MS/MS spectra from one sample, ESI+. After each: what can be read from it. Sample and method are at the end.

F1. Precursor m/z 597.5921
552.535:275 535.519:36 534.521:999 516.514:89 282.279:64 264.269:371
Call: Probably Cer 37:1;O2, C37H73NO3, as [M+NH4]+. Elutes at 7.2 min.
Peak assignments: m/z 552.535 C35H70NO3+ (C2H7N lost); m/z 534.521 C35H68NO2+ (C2H9NO lost); m/z 516.514 C35H66NO+ (C2H11NO2 lost); m/z 282.279 C18H36NO+; m/z 264.269 C18H34N+

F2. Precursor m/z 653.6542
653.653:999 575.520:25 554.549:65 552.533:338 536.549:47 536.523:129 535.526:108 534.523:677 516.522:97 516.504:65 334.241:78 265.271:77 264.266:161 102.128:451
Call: Small ions: 102.128 C6H16N+. Candidate ion formulas, none certain: C41H85N2O3+ (score 0.15, explains 56%). Elutes at 7.2 min.

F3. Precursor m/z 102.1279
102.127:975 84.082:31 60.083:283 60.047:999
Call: Best ion formula, uncertain: C6H16N+. Elutes at 7.5 min.

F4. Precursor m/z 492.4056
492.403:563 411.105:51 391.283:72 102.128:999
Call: Best ion formula, uncertain: C30H54NO4+. Elutes at 7.6 min.
Peak assignments: m/z 492.403 precursor; m/z 391.283 C24H39O4+; m/z 102.128 C6H16N+

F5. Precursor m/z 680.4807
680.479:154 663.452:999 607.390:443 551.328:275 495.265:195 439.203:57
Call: [M+NH4]+ of C42H63O4P, probably Tris(2,4-di-tert-butylphenyl)phosphate, CC(C)(C)c1ccc(OP(=O)(Oc2ccc(C(C)(C)C)cc2C(C)(C)C)Oc2ccc(C(C)(C)C)cc2C(C)(C)C)c(C(C)(C)C)c1. Elutes at 7.6 min.
Ranked candidates for C42H63O4P [M+NH4]+: Tris(2,4-di-tert-butylphenyl)phosphate, CC(C)(C)c1ccc(OP(=O)(Oc2ccc(C(C)(C)C)cc2C(C)(C)C)Oc2ccc(C(C)(C)C)cc2C(C)(C)C)c(C(C)(C)C)c1 (0.73); tris(3,5-ditert-butylphenyl) phosphate, CC(C)(C)c1cc(OP(=O)(Oc2cc(C(C)(C)C)cc(C(C)(C)C)c2)Oc2cc(C(C)(C)C)cc(C(C)(C)C)c2)cc(C(C)(C)C)c1 (0.04); something else (0.23)
Peak assignments: m/z 680.479 precursor; m/z 663.452 C42H64O4P+ (NH3 lost); m/z 607.390 C38H56O4P+ (C4H11N lost); m/z 551.328 C34H48O4P+; m/z 495.265 C30H40O4P+; m/z 439.203 C26H32O4P+

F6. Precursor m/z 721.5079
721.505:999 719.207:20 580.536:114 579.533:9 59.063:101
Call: Best ion formula, uncertain: C44H70N2O4P+. Another ion of the same compound would help confirm this. Elutes at 7.6 min.

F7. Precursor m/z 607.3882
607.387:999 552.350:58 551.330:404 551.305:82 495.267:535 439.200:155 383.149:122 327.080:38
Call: Likely formula C38H55O4P ([M+H]+, ion C38H56O4P+). Elutes at 7.7 min.
Ranked candidates for C38H55O4P [M+H]+: CC(C)(C)c1ccc(OP(=O)(Oc2ccc(C(C)(C)C)cc2C(C)(C)C)Oc2ccc(C(C)(C)C)cc2C(C)(C)C)cc1 (in silico) (0.16); (2-tert-butylphenyl) bis(2,4-ditert-butylphenyl) phosphate, CC(C)(C)c1ccc(OP(=O)(Oc2ccccc2C(C)(C)C)Oc2ccc(C(C)(C)C)cc2C(C)(C)C)c(C(C)(C)C)c1 (0.04); something else (0.80)
Peak assignments: m/z 607.387 precursor; m/z 551.330 C34H48O4P+ (C4H8 lost); m/z 495.267 C30H40O4P+; m/z 439.200 C26H32O4P+

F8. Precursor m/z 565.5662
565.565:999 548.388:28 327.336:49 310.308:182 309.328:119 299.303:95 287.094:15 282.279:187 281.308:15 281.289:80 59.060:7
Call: Likely N-[2-(hexadecanoylamino)ethyl]octadecanamide, CCCCCCCCCCCCCCCCCC(=O)NCCNC(=O)CCCCCCCCCCCCCCC or a close isomer (C36H72N2O2, [M+H]+). Elutes at 7.8 min.
Ranked candidates for C36H72N2O2 [M+H]+: N-[2-(hexadecanoylamino)ethyl]octadecanamide, CCCCCCCCCCCCCCCCCC(=O)NCCNC(=O)CCCCCCCCCCCCCCC (0.73); something else (0.27)
Peak assignments: m/z 565.565 precursor; m/z 327.336 C20H43N2O+; m/z 310.308 C20H40NO+; m/z 309.328 C20H41N2+; m/z 299.303 C18H39N2O+; m/z 282.279 C18H36NO+

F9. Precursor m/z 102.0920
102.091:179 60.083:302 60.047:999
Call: Best ion formula, uncertain: C5H12NO+. Much of the strong signal is not assigned to this ion. Elutes at 7.9 min.

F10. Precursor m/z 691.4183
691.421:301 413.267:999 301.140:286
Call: The ion is C40H60NaO8+. This scan alone may not settle the call. Elutes at 8.1 min.

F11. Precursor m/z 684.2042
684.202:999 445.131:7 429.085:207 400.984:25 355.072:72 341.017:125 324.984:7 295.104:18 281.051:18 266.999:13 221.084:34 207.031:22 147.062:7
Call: Likely siloxane background ion. Elutes at 8.1 min.

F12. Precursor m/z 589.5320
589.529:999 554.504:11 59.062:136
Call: Best ion formula, uncertain: C37H69N2O3+. Another ion of the same compound would help confirm this. Elutes at 8.2 min.

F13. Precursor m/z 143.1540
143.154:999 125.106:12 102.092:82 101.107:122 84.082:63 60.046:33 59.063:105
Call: Likely formula C8H18N2 ([M+H]+, ion C8H19N2+). Elutes at 8.4 min.

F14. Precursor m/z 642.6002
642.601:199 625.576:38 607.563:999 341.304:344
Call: Best ion formula, uncertain: C39H80NO5+. Elutes at 8.9 min.
Peak assignments: m/z 642.601 precursor; m/z 607.563 C39H75O4+ (H2O + NH3 lost); m/z 341.304 C21H41O3+

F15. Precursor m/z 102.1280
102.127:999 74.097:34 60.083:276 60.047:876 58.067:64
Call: Best ion formula, uncertain: C6H16N+. Elutes at 9.7 min.

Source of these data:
Run type: standard
Method: positive mode QTOF
Material: lipid standards
Study: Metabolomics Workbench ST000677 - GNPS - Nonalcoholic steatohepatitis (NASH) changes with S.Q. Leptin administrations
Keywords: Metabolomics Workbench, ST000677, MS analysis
